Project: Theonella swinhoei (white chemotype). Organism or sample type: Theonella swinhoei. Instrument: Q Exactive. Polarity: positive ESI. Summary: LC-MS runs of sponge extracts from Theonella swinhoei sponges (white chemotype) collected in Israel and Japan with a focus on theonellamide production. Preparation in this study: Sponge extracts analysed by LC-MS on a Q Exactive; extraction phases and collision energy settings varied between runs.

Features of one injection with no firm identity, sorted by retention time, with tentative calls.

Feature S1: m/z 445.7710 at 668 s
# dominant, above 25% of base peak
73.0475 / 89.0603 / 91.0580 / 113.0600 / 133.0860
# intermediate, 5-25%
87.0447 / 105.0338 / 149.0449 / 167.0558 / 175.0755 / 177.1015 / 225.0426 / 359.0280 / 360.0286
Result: Low-mass fragments fit 113.0600 C6H9O2+, 89.0603 C4H9O2+, 87.0447 C4H7O2+.

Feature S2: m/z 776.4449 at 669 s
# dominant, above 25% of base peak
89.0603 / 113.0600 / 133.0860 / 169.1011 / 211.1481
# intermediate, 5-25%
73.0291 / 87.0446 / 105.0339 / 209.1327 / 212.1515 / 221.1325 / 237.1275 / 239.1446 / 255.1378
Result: Low-mass fragments fit 113.0600 C6H9O2+, 89.0603 C4H9O2+, 87.0446 C4H7O2+, 73.0291 C3H5O2+.

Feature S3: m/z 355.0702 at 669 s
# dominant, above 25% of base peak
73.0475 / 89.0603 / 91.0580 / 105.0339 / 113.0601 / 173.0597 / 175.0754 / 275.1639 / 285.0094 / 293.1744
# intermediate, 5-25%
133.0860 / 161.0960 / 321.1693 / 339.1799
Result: Low-mass fragments fit 113.0601 C6H9O2+, 89.0603 C4H9O2+.

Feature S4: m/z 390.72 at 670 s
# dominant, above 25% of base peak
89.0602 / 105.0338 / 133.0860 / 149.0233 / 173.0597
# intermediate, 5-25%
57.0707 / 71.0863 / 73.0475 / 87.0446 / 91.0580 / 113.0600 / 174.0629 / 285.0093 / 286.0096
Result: Low-mass fragments fit 113.0600 C6H9O2+, 89.0602 C4H9O2+, 87.0446 C4H7O2+, 71.0863 C5H11+, 57.0707 C4H9+.

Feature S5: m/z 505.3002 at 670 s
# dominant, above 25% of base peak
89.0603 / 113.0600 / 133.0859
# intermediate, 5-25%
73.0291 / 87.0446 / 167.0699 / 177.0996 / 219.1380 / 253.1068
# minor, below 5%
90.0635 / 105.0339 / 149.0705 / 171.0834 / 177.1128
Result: Low-mass fragments fit 113.0600 C6H9O2+, 89.0603 C4H9O2+, 87.0446 C4H7O2+, 73.0291 C3H5O2+.

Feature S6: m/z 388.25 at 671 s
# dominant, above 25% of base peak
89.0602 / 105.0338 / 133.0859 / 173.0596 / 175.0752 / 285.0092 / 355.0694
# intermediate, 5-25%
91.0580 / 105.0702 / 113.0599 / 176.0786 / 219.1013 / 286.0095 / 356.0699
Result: Probably not a sample metabolite as such: magnesium adduct ion, MgC14H37N4O5Na+. Estimated probability 0.85.

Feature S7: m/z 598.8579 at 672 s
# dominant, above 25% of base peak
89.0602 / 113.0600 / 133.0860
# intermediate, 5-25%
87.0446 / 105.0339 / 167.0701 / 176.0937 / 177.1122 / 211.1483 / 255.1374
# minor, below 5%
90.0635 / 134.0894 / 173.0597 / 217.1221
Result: Low-mass fragments fit 113.0600 C6H9O2+, 89.0602 C4H9O2+, 87.0446 C4H7O2+.

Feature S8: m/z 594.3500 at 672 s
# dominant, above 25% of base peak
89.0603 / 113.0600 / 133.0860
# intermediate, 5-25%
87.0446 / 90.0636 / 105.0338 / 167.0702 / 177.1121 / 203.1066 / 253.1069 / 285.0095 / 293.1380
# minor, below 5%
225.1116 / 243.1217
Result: Low-mass fragments fit 113.0600 C6H9O2+, 89.0603 C4H9O2+, 87.0446 C4H7O2+.

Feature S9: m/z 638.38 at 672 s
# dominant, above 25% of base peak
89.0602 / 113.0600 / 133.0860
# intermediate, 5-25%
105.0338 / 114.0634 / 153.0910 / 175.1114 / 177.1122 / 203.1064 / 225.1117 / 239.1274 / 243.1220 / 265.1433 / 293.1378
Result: Low-mass fragments fit 113.0600 C6H9O2+, 89.0602 C4H9O2+.

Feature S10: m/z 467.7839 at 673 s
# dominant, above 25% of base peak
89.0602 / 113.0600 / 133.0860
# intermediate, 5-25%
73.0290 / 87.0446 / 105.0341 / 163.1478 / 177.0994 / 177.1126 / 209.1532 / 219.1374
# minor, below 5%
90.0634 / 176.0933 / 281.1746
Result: Low-mass fragments fit 113.0600 C6H9O2+, 89.0602 C4H9O2+, 87.0446 C4H7O2+, 73.0290 C3H5O2+.

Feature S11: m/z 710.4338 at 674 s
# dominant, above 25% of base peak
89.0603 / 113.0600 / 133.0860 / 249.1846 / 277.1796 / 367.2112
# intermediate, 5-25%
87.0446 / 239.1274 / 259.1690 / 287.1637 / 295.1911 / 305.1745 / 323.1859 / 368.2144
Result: Low-mass fragments fit 113.0600 C6H9O2+, 89.0603 C4H9O2+, 87.0446 C4H7O2+.

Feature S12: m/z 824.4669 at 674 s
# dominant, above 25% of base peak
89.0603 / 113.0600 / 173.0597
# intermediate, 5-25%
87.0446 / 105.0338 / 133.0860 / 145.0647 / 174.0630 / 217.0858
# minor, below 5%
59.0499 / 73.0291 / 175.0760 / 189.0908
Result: Low-mass fragments fit 113.0600 C6H9O2+, 89.0603 C4H9O2+, 87.0446 C4H7O2+.

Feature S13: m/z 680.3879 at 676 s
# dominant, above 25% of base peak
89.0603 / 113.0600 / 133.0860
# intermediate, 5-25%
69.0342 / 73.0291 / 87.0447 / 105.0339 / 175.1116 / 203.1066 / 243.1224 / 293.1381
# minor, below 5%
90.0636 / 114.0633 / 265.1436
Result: Low-mass fragments fit 113.0600 C6H9O2+, 89.0603 C4H9O2+, 87.0447 C4H7O2+, 73.0291 C3H5O2+, 69.0342 C4H5O+.

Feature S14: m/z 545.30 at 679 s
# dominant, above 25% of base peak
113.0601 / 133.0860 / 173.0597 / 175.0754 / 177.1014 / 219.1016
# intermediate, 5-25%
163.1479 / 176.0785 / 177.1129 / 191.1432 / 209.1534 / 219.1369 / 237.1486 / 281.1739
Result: Low-mass fragments fit 113.0601 C6H9O2+.

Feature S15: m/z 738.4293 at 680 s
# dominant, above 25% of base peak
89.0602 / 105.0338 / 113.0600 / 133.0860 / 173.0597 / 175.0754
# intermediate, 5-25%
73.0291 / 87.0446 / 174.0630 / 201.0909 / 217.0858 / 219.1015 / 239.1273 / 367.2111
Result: Low-mass fragments fit 113.0600 C6H9O2+, 89.0602 C4H9O2+, 87.0446 C4H7O2+, 73.0291 C3H5O2+.

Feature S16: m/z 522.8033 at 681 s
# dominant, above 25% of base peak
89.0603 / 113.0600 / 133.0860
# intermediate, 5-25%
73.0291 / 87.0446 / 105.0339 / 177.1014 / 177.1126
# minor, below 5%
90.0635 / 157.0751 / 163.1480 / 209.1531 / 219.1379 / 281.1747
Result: Low-mass fragments fit 113.0600 C6H9O2+, 89.0603 C4H9O2+, 87.0446 C4H7O2+, 73.0291 C3H5O2+.

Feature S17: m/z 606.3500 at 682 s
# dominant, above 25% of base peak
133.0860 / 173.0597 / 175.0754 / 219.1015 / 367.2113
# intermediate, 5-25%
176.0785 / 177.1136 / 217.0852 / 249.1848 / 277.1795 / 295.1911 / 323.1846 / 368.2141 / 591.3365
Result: Unknown.

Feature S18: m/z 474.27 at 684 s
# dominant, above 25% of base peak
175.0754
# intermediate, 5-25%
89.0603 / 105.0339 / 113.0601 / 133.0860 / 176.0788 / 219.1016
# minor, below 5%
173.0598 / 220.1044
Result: Low-mass fragments fit 113.0601 C6H9O2+, 89.0603 C4H9O2+.

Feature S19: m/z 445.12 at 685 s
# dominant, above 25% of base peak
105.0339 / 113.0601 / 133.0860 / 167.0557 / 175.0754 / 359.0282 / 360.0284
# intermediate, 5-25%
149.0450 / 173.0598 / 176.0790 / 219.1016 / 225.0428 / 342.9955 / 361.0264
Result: Reads as siloxane background ion. A better scan would help confirm this. Estimated probability 0.93.

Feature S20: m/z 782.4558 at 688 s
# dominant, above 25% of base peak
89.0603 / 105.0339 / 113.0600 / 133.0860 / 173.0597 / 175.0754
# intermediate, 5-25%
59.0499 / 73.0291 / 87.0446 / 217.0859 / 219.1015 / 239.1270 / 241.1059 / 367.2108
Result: Low-mass fragments fit 113.0600 C6H9O2+, 89.0603 C4H9O2+, 87.0446 C4H7O2+, 73.0291 C3H5O2+, 59.0499 C3H7O+.

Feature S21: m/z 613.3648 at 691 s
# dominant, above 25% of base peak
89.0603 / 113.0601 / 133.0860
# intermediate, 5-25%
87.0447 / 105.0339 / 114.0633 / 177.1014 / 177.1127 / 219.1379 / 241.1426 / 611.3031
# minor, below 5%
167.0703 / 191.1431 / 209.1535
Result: Low-mass fragments fit 113.0601 C6H9O2+, 89.0603 C4H9O2+, 87.0447 C4H7O2+.

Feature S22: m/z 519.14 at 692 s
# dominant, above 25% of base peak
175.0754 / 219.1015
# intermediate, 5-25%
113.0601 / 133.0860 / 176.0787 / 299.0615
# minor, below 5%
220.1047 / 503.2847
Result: Reads as siloxane background ion. A better scan would help confirm this. Estimated probability 0.93.

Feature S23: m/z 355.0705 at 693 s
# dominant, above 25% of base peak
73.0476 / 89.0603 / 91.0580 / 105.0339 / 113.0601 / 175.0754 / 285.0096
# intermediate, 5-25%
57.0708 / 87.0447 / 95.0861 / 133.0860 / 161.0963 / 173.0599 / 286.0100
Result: Low-mass fragments fit 113.0601 C6H9O2+, 95.0861 C7H11+, 89.0603 C4H9O2+, 87.0447 C4H7O2+, 57.0708 C4H9+.

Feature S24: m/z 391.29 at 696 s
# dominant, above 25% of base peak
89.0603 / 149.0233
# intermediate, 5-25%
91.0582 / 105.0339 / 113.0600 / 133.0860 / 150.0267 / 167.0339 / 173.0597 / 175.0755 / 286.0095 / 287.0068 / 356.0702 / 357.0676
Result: Low-mass fragments fit 113.0600 C6H9O2+, 89.0603 C4H9O2+.

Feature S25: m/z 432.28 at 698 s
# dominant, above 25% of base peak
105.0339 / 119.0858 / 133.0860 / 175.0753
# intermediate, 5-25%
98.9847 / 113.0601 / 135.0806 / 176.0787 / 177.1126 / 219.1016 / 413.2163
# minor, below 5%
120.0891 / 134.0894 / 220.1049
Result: Low-mass fragments fit 119.0858 C9H11+, 113.0601 C6H9O2+.

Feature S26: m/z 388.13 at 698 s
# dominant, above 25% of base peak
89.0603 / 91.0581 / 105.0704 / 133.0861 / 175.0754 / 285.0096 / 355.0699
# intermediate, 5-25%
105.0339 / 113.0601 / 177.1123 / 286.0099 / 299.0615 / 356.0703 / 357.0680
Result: Low-mass fragments fit 113.0601 C6H9O2+, 105.0704 C8H9+, 89.0603 C4H9O2+.

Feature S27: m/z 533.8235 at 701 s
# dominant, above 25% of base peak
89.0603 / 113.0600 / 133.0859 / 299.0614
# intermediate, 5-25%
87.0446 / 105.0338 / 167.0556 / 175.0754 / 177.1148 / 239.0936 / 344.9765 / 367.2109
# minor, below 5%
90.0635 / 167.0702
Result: Low-mass fragments fit 113.0600 C6H9O2+, 89.0603 C4H9O2+, 87.0446 C4H7O2+.

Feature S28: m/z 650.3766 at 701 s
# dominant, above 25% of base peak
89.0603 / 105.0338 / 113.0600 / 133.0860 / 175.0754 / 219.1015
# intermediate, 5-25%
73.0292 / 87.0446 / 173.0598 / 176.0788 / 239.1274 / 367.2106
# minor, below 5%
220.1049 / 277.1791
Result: Low-mass fragments fit 113.0600 C6H9O2+, 89.0603 C4H9O2+, 87.0446 C4H7O2+, 73.0292 C3H5O2+.

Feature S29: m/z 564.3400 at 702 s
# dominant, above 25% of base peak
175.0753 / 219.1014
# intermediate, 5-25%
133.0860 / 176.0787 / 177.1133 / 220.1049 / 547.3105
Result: Not annotated.
